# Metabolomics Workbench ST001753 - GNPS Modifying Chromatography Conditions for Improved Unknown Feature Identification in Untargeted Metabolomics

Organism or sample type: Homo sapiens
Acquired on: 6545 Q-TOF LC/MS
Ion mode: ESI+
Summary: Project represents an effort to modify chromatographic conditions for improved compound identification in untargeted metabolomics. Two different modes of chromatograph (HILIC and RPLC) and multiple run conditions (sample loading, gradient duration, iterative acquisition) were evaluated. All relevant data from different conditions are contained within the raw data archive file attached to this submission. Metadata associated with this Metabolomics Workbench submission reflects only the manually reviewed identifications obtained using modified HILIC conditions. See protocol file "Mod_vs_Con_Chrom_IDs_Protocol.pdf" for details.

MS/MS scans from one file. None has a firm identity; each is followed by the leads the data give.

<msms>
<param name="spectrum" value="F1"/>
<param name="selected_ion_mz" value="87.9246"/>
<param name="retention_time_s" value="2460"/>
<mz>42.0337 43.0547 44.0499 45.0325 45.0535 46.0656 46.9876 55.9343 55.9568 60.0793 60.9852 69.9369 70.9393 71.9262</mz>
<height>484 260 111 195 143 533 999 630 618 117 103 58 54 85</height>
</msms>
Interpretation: Formula: undetermined. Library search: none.

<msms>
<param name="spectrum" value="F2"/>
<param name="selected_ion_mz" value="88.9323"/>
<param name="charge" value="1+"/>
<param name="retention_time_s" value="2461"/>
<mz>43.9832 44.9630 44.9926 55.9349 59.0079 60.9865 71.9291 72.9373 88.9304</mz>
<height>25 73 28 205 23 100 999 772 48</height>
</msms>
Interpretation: Reads as inorganic or metal-containing ion. Confidence 0.80.

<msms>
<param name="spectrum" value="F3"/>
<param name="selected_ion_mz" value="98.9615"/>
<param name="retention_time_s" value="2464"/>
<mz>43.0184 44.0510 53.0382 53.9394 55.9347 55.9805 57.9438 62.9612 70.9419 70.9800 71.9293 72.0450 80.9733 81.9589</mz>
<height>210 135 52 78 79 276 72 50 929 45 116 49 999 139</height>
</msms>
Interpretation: Reads as inorganic or metal-containing ion. Confidence 0.80.

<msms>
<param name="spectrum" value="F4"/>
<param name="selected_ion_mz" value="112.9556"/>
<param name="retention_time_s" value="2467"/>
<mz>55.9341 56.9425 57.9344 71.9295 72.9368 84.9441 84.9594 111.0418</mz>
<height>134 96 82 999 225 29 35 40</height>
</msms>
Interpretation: Reads as inorganic or metal-containing ion. Confidence 0.80.

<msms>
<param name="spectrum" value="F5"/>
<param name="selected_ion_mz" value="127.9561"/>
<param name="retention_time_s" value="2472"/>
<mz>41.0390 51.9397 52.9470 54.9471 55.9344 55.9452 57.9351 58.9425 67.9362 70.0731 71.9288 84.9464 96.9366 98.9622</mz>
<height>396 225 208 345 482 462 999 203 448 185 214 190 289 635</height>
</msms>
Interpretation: Reads as inorganic or metal-containing ion. Confidence 0.80.

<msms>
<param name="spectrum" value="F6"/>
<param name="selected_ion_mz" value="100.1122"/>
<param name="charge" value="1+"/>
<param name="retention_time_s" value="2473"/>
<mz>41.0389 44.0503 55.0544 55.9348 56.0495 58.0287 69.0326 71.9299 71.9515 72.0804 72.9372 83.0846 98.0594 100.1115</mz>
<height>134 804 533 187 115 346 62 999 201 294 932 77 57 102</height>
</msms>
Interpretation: Likely formula C6H13N ([M+H]+, ion C6H14N+). Some main peaks are unassigned, so the spectrum may be mixed.

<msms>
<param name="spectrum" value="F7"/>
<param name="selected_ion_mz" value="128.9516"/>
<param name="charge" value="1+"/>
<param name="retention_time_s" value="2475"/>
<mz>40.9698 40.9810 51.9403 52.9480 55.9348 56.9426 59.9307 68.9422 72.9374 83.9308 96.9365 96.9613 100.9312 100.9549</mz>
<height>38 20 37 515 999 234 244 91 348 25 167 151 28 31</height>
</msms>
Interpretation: Reads as inorganic or metal-containing ion. Confidence 0.80.

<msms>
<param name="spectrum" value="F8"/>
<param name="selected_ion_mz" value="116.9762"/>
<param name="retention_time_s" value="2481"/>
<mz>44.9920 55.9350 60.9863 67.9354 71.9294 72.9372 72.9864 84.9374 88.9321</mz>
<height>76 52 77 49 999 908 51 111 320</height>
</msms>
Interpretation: Reads as inorganic or metal-containing ion. Confidence 0.80.

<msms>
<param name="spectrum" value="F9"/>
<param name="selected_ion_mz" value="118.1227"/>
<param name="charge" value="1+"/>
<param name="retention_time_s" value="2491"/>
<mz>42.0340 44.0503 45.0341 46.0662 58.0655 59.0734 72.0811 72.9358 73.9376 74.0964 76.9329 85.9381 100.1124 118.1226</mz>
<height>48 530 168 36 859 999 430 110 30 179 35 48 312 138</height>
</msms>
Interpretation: Likely N,N-Diethylethanolamine, CCN(CC)CCO (C6H15NO, [M+H]+). Class: Organonitrogen compounds. Confidence 0.80.
Ranked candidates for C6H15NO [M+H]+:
- N,N-Diethylethanolamine, CCN(CC)CCO, p=80%
- other, p=20%
Fragment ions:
- 118.1226 C6H16NO+ (precursor)
- 100.1124 C6H14N+
- 74.0964 C4H12N+
- 72.0811 C4H10N+
- 58.0655 C3H8N+
- 45.0341 C2H5O+
- 44.0503 C2H6N+
- 42.0340 C2H4N+

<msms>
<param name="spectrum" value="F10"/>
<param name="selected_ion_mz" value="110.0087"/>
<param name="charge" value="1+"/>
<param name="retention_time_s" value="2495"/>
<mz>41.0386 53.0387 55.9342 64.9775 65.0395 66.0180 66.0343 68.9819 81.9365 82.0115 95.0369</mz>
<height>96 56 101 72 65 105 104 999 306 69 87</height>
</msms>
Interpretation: Reads as inorganic or metal-containing ion. Confidence 0.80.

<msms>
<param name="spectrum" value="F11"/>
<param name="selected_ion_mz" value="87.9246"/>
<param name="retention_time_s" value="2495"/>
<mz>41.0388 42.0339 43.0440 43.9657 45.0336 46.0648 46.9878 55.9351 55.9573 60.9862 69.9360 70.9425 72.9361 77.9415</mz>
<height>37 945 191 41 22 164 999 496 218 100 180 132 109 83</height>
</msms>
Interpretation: Reads as inorganic or metal-containing ion. Confidence 0.80.

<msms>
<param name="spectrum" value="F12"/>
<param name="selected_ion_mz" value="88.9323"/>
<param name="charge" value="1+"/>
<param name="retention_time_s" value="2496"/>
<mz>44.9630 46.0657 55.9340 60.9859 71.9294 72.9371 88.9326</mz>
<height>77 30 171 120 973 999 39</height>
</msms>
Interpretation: Reads as inorganic or metal-containing ion. Confidence 0.80.

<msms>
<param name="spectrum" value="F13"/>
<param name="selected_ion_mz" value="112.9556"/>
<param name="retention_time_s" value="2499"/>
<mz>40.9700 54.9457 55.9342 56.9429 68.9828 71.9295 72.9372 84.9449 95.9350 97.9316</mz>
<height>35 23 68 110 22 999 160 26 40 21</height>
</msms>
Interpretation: Reads as inorganic or metal-containing ion. Confidence 0.80.

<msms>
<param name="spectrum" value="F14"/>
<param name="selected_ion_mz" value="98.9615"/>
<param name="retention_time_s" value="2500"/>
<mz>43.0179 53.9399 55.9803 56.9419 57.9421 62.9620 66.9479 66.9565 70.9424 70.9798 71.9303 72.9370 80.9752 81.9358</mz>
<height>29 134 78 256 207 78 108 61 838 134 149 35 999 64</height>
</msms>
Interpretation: Reads as inorganic or metal-containing ion. Confidence 0.80.

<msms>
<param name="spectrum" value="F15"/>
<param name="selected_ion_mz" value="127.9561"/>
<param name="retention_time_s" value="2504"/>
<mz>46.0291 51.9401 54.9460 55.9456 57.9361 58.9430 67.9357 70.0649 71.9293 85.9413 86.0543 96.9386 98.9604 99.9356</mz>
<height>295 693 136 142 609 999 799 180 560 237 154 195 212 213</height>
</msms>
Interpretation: Reads as inorganic or metal-containing ion. Confidence 0.80.

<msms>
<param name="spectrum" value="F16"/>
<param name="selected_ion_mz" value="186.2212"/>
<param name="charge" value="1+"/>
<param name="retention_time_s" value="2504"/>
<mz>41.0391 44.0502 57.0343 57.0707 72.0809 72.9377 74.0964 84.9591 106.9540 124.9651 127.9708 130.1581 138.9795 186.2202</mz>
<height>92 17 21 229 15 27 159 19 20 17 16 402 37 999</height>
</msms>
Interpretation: Best ion formula, uncertain: C12H28N+. The call may need more than this one scan. Confidence 0.84.
Fragment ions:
- 186.2202 C12H28N+ (precursor)
- 130.1581 C8H20N+
- 74.0964 C4H12N+
- 44.0502 C2H6N+
- 41.0391 C3H5+

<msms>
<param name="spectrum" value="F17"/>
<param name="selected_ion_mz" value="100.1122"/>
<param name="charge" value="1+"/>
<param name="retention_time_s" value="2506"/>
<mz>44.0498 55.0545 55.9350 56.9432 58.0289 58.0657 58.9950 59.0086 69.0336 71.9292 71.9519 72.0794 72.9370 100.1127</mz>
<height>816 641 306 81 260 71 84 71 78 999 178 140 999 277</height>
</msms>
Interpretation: Likely formula C6H13N ([M+H]+, ion C6H14N+).

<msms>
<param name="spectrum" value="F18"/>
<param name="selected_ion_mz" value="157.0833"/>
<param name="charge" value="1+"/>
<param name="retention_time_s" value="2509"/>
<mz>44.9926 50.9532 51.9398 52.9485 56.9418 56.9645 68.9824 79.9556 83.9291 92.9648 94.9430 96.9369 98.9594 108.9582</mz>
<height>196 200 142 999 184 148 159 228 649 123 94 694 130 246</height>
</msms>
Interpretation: Reads as inorganic or metal-containing ion. A better scan would help confirm this. Confidence 0.78.

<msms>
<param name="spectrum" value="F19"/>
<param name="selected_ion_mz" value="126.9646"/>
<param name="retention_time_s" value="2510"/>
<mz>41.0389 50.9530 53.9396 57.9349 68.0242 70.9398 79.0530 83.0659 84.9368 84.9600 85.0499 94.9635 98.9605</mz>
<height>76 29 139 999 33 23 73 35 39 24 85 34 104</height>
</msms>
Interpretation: Reads as inorganic or metal-containing ion. Confidence 0.80.

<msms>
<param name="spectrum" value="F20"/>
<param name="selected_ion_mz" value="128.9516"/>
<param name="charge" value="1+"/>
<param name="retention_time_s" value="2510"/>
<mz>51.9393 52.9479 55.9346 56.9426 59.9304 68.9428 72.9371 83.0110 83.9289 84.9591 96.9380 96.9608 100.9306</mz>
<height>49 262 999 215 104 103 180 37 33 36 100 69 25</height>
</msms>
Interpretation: Reads as inorganic or metal-containing ion. Confidence 0.80.

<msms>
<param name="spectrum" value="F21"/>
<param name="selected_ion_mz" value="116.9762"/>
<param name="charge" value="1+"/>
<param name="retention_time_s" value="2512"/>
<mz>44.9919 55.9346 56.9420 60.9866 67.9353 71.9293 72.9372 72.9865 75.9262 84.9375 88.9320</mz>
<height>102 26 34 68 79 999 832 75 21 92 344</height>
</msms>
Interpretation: Reads as inorganic or metal-containing ion. Confidence 0.80.

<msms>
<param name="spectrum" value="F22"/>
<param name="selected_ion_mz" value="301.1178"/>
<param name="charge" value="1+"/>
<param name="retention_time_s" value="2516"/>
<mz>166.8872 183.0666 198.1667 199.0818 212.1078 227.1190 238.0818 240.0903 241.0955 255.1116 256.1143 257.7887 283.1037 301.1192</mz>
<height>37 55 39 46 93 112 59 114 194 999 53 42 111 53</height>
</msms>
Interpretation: Best ion formula, uncertain: C16H17N2O4+. The call may need more than this one scan. Confidence 0.62.
Fragment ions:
- 301.1192 C16H17N2O4+ (precursor)
- 255.1116 C15H15N2O2+
- 241.0955 C14H13N2O2+

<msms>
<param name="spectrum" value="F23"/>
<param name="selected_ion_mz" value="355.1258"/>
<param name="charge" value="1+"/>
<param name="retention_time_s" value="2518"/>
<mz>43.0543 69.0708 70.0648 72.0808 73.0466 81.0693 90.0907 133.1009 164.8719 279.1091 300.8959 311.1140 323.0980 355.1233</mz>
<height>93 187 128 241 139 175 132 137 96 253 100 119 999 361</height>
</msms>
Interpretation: Tentatively COCCCNC(=O)c1cc(C(=O)c2cccc(C(F)(F)F)c2)c[nH]1 (C17H17F3N2O3, [M+H]+). Confidence 0.68.
Ranked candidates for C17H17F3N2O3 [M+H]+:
- COCCCNC(=O)c1cc(C(=O)c2cccc(C(F)(F)F)c2)c[nH]1, p=68%
- other, p=32%
Fragment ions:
- 355.1233 C17H18F3N2O3+ (precursor)
- 323.0980 C16H14F3N2O2+
- 279.1091 C15H14F3N2+
- 90.0907 C4H12NO+
- 81.0693 C6H9+
- 72.0808 C4H10N+
- 70.0648 C4H8N+
- 43.0543 C3H7+

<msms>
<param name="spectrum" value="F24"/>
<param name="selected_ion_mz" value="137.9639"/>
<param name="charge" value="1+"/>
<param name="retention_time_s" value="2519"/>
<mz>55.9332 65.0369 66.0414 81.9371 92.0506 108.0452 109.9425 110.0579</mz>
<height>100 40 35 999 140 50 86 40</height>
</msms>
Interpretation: Reads as inorganic or metal-containing ion. Confidence 0.80.

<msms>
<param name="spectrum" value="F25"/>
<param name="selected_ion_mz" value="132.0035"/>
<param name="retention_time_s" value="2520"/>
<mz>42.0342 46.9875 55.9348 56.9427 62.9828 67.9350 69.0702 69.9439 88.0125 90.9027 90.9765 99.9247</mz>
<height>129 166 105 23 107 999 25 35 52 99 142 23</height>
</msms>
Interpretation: Reads as inorganic or metal-containing ion. Confidence 0.80.

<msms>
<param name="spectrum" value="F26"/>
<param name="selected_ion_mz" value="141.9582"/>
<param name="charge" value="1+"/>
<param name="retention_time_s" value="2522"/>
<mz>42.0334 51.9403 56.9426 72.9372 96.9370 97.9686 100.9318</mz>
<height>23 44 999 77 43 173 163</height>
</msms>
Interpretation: Reads as inorganic or metal-containing ion. Confidence 0.80.

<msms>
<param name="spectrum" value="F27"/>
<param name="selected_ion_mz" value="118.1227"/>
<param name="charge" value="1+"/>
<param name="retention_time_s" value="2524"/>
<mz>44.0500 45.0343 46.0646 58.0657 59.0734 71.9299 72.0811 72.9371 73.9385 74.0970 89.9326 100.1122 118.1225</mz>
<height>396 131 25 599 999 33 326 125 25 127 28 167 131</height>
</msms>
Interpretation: Likely N,N-Diethylethanolamine, CCN(CC)CCO (C6H15NO, [M+H]+). Class: Organonitrogen compounds. Confidence 0.80.
Ranked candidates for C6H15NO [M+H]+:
- N,N-Diethylethanolamine, CCN(CC)CCO, p=80%
- other, p=20%
Fragment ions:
- 118.1225 C6H16NO+ (precursor)
- 100.1122 C6H14N+
- 74.0970 C4H12N+
- 72.0811 C4H10N+
- 58.0657 C3H8N+
- 45.0343 C2H5O+
- 44.0500 C2H6N+

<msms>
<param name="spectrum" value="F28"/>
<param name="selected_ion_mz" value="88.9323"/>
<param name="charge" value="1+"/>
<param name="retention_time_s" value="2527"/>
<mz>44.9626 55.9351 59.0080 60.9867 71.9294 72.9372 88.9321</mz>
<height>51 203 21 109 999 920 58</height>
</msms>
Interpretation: Reads as inorganic or metal-containing ion. Confidence 0.80.

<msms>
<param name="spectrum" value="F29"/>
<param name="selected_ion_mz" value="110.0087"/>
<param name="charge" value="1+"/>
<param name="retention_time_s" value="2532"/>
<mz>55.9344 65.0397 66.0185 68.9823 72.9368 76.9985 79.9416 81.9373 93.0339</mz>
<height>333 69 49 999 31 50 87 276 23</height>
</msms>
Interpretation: Reads as inorganic or metal-containing ion. Confidence 0.80.
